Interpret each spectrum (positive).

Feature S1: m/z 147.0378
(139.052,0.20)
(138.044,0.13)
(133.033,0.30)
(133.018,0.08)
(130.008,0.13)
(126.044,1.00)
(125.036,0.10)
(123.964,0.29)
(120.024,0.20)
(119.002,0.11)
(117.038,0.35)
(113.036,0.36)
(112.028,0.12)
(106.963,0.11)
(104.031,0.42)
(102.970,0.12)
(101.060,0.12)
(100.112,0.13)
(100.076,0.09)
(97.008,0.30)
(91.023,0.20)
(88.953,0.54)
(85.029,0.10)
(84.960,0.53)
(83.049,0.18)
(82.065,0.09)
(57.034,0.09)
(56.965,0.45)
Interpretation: No formula scored well. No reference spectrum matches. tR 0.7 min.

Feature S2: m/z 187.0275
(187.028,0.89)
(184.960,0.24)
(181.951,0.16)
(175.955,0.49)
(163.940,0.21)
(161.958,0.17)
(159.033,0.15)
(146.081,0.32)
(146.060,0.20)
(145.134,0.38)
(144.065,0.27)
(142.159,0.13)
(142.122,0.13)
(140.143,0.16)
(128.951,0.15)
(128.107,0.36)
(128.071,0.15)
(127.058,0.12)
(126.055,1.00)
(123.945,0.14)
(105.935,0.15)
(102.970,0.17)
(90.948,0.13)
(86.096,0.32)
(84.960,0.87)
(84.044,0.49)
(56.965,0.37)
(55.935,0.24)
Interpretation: Neutral losses: CO to 159.033. Fragments with one fitting formula: 126.055 C6H8NO2+, 84.044 C4H6NO+. No formula scored well. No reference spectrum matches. tR 0.8 min.

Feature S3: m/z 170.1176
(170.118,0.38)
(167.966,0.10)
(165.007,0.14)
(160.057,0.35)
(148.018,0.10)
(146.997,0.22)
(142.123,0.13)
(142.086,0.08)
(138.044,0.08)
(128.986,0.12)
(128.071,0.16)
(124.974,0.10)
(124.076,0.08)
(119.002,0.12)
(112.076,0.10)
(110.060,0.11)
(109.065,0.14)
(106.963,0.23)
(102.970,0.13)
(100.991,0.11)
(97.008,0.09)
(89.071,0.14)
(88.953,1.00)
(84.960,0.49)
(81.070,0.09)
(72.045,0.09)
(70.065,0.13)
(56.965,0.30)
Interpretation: Ion formula probably C9H16NO2+. Some main peaks are unassigned, so the spectrum may be mixed. tR 1.1 min.

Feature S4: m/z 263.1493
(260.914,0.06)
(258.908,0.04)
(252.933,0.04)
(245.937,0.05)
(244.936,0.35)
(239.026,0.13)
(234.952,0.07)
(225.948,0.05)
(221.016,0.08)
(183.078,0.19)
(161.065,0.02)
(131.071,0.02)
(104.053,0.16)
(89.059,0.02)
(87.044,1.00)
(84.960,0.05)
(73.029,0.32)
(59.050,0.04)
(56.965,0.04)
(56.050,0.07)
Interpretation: Ion formula probably C12H23O6+. tR 1.6 min.
Peak formulas, by exact mass: 73.029 = C3H5O2+; 87.044 = C4H7O2+

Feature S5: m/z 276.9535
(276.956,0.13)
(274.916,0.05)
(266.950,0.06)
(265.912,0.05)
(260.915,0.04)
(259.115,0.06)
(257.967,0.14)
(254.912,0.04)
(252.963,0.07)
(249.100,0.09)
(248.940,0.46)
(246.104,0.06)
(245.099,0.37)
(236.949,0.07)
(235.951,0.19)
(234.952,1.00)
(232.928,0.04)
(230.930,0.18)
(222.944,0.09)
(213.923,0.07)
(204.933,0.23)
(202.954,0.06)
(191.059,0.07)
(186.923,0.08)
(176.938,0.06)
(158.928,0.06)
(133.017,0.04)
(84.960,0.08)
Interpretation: Reads as inorganic or metal-containing ion. tR 1.8 min.

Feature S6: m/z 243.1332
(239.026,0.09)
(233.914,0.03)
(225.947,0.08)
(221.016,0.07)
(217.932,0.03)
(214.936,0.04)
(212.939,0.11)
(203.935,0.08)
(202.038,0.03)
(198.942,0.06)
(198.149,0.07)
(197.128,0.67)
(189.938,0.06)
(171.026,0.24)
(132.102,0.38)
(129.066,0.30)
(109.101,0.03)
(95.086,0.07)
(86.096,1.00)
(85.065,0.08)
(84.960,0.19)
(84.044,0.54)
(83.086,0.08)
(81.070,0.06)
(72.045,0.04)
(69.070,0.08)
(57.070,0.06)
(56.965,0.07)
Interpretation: C11H19N2O4+; most likely C11H18N2O4 as [M+H]+. No structure assigned. tR 1.9 min.
Peak formulas, by exact mass: 57.070 = C4H9+; 69.070 = C5H9+; 81.070 = C6H9+; 83.086 = C6H11+; 84.044 = C4H6NO+; 85.065 = C5H9O+; 86.096 = C5H12N+; 95.086 = C7H11+; 129.066 = C5H9N2O2+; 132.102 = C6H14NO2+; 197.128 = C10H17N2O2+ loss of CH2O2

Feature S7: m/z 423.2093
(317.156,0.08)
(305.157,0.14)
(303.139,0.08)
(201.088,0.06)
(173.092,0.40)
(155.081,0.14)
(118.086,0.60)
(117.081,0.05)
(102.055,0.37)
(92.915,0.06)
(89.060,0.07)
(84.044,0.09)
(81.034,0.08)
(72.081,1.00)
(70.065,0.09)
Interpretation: Fragments with one fitting formula: 173.092 C7H13N2O3+, 155.081 C7H11N2O2+, 118.086 C5H12NO2+, 102.055 C4H8NO2+, 89.060 C4H9O2+, 84.044 C4H6NO+, 81.034 C5H5O+, 72.081 C4H10N+, 70.065 C4H8N+. No formula scored well. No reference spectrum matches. tR 2.1 min.

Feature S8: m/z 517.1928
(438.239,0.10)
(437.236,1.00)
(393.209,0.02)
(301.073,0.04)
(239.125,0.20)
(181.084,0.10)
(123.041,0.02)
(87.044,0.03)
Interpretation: Ion formula probably C18H38NaO13S+. This ion alone may not settle the call. tR 2.2 min.
Peak formulas, by exact mass: 437.236 = C18H38NaO10+ loss of SO3

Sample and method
Sample origin: Homo sapiens
Instrument: Q Exactive
Study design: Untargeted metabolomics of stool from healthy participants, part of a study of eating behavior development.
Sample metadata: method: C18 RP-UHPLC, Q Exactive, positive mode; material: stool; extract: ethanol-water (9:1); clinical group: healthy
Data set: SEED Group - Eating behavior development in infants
Keywords: Metabolomics
